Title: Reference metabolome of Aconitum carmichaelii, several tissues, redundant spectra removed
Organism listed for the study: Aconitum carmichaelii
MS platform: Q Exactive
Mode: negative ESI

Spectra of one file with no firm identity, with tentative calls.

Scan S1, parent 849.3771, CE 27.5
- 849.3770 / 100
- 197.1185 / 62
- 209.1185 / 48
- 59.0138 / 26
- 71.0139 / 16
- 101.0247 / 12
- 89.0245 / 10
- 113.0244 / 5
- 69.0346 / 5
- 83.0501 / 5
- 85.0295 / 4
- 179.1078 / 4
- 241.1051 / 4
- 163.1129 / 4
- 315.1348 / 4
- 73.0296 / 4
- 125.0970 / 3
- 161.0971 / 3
Best ion formula, uncertain: C39H61O20-.
Peak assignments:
- 849.3770 = C39H61O20- precursor
- 209.1185 = C12H17O3-
- 197.1185 = C11H17O3-
- 179.1078 = C11H15O2-
- 163.1129 = C11H15O-
- 161.0971 = C11H13O-
- 125.0970 = C8H13O-
- 113.0244 = C5H5O3-
- 101.0247 = C4H5O3-
- 89.0245 = C3H5O3-
- 85.0295 = C4H5O2-
- 83.0501 = C5H7O-
- 73.0296 = C3H5O2-
- 71.0139 = C3H3O2-
- 69.0346 = C4H5O-
- 59.0138 = C2H3O2-

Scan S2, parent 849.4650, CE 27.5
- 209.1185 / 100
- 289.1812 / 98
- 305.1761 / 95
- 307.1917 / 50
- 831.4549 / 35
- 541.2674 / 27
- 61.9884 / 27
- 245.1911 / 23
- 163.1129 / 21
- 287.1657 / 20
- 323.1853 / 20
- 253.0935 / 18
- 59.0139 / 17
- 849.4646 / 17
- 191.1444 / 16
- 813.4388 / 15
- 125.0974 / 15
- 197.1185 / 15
Best ion formula, uncertain: C45H69O15-.
Peak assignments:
- 849.4646 = C45H69O15- precursor
- 831.4549 = C45H67O14-
- 541.2674 = C27H41O11-
- 323.1853 = C18H27O5-
- 307.1917 = C18H27O4-
- 305.1761 = C18H25O4-
- 289.1812 = C18H25O3-
- 287.1657 = C18H23O3-
- 253.0935 = C9H17O8-
- 245.1911 = C17H25O-
- 209.1185 = C12H17O3-
- 197.1185 = C11H17O3-
- 191.1444 = C13H19O-
- 163.1129 = C11H15O-
- 125.0974 = C8H13O-
- 59.0139 = C2H3O2-

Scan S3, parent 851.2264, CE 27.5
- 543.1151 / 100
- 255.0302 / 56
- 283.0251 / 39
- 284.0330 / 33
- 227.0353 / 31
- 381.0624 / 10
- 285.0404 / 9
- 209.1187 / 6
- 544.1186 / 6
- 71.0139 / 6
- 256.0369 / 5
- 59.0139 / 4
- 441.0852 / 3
Best ion formula, uncertain: C38H43O22-.
Peak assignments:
- 543.1151 = C26H23O13-
- 381.0624 = C20H13O8-
- 285.0404 = C15H9O6-
- 284.0330 = C15H8O6-•
- 227.0353 = C13H7O4-
- 209.1187 = C12H17O3-
- 71.0139 = C3H3O2-
- 59.0139 = C2H3O2-
